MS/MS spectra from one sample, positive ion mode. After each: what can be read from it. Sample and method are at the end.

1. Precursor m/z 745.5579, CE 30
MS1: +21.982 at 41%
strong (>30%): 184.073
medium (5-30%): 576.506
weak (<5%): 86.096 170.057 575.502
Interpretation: Tentatively CCCCCCC=CCCCCCCCC(=O)OCC(COP(=O)(O)OCCN(C)C)OC(=O)CCCCCCCCC=CCCCCCCC or a related isomer (C41H78NO8P, [M+H]+). Class: Glycerophospholipids. The selected precursor is its M+1 isotope peak. Observed at 12.0 min.

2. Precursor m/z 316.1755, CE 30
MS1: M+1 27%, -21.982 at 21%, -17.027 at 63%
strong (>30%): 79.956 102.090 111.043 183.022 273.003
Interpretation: Best ion formula, uncertain: C15H26NO6+. This scan alone may not settle the call. Much of the strong signal is not assigned to this ion. Observed at 12.0 min.

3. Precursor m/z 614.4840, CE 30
strong (>30%): 89.060 [C4H9O2+] 95.086 [C7H11+] 113.060 [C6H9O2+] 133.086 [C6H13O3+]
medium (5-30%): 67.054 [C5H7+] 80.029 109.101 [C8H13+] 343.778 368.020 574.767
Interpretation: Best ion formula, uncertain: C31H68NO10+. The spectrum may be mixed. Observed at 12.0 min.
Chance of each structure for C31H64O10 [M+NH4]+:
  CCCCCCCCCCCCCOCCOCCOCCOCCOCCOCCOCCOCCOCCO, p=22%
  none of these, p=78%

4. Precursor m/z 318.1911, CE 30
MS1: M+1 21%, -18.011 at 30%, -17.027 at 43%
strong (>30%): 93.062 97.064 [C6H9O+] 99.044 [C5H7O2+] 113.059 [C6H9O2+] 174.836 250.771
Interpretation: Ion formula C15H28NO6+; adduct and structure open. This scan alone may not settle the call. Observed at 11.9 min.

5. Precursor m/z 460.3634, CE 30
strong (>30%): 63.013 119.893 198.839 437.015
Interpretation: Best ion formula, uncertain: C25H50NO6+. This scan alone may not settle the call. Much of the strong signal is not assigned to this ion. The spectrum may be mixed. Observed at 12.0 min.

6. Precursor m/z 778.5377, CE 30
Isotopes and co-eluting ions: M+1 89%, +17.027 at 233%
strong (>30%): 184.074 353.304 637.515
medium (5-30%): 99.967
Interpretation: Ion formula C44H77NO8P+; adduct and structure open. Observed at 12.0 min.

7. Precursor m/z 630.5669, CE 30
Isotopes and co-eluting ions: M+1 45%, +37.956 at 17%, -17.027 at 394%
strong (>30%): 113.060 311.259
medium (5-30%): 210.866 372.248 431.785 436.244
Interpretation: Ion formula C37H76NO6+; adduct and structure open. Another ion of the same compound would help confirm this. Observed at 11.9 min.

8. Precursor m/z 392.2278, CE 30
strong (>30%): 149.023 [C8H5O3+] 150.026
medium (5-30%): 57.070 [C4H9+] 65.948 71.085 [C5H11+] 97.064 [C6H9O+]
Interpretation: Ion C18H34NO8+, likely [M+NH4]+ of C18H30O8; structure open. This spectrum alone may not be enough to confirm it. The spectrum may be mixed. Observed at 12.0 min.
Chance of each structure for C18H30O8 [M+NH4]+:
  CC(C)(COC(=O)CCCCCCCC(=O)O)COC(=O)CCC(=O)O (in silico), p=12%
  none of these, p=88%

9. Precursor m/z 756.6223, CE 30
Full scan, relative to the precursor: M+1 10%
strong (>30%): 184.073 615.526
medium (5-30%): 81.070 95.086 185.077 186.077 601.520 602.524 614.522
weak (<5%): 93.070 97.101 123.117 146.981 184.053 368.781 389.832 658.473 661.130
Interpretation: Small ions: 95.086 C7H11+, 81.070 C6H9+. No confident formula. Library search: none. Observed at 12.0 min.

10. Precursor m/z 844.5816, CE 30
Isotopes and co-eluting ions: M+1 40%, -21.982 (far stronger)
strong (>30%): 146.982 [C2H5NaO4P+] 662.518 786.504 [C43H74NNaO8P+ loss of C4H10]
medium (5-30%): 91.122 141.934 184.074 [C12H10NO+] 485.097 639.532 640.541 661.519 [C44H69O4+ loss of C3H15NNaO4P] 790.453 803.848
Interpretation: Ion C47H84NNaO8P+, likely [M+Na]+ of C47H84NO8P; structure open. Class: Glycerophospholipids. This scan alone may not settle the call. Observed at 12.0 min.

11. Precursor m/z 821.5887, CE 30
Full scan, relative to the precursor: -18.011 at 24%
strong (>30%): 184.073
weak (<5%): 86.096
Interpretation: Best ion formula, uncertain: C47H83NO8P+. Observed at 11.9 min.

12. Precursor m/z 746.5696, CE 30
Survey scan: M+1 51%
strong (>30%): 184.073 [C5H15NO4P+]
weak (<5%): 86.096
Interpretation: Ion C41H81NO8P+, likely [M+H]+ of C41H80NO8P; structure open. Class: Glycerophospholipids. Observed at 12.0 min.

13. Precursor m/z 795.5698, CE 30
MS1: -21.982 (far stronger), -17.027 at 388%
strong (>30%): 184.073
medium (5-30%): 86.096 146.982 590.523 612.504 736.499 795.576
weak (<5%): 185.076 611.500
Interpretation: Best ion formula, uncertain: C43H82NNaO8P+. Class: Glycerophospholipids. The selected precursor is its M+1 isotope peak. Observed at 11.9 min.

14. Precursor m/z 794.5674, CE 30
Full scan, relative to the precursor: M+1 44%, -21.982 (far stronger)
strong (>30%): 146.982 [C2H5NaO4P+] 184.073 589.517 611.500 735.494 [C40H73NaO8P+ loss of C3H9N]
medium (5-30%): 86.096 [C5H12N+] 612.503 736.501 794.565 [C43H82NNaO8P+ (precursor)]
weak (<5%): 326.718 370.822 421.965 453.239 461.317 499.984 625.521 688.704
Interpretation: Best ion formula, uncertain: C43H82NNaO8P+. Class: Glycerophospholipids. Observed at 12.0 min.

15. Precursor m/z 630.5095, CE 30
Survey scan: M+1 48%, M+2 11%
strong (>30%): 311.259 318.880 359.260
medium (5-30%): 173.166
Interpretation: Best ion formula, uncertain: C39H68NO5+. Observed at 12.0 min.

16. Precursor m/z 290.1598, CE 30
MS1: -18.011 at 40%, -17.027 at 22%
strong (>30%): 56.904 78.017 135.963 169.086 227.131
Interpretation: Best ion formula, uncertain: C13H24NO6+. This scan alone may not settle the call. Much of the strong signal is not assigned to this ion. Observed at 11.9 min.

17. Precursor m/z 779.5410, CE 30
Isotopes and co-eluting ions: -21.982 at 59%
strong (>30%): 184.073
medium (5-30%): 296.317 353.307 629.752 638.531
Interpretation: Best ion formula, uncertain: C44H77NO8P+. Observed at 12.0 min.

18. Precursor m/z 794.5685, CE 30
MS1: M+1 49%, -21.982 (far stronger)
strong (>30%): 146.982 [C2H5NaO4P+] 184.073 611.501
medium (5-30%): 86.096 [C5H12N+] 589.525 735.497 794.570 [C43H82NNaO8P+ (precursor)]
weak (<5%): 97.100 112.127 135.118 169.789 267.959 283.303 430.408 590.520 625.521 689.912
Interpretation: Best ion formula, uncertain: C43H82NNaO8P+. Class: Glycerophospholipids. Observed at 11.9 min.

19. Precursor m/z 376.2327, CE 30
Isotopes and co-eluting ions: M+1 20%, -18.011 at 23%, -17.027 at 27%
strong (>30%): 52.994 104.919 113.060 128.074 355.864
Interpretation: Best ion formula, uncertain: C18H34NO7+. This scan alone may not settle the call. Much of the strong signal is not assigned to this ion. Observed at 11.9 min.

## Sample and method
Sample origin: Caenorhabditis elegans
MS platform: Thermo Orbitrap ID-X Tribrid
Run details: time: day 1 adult; medium: NGM plates with OP50, 51 mM NaCl; genotype: wild type; method: positive mode lipidomics, C18; material: whole worms (day 1 adults); sample source: C.Elegans tissue
Dataset: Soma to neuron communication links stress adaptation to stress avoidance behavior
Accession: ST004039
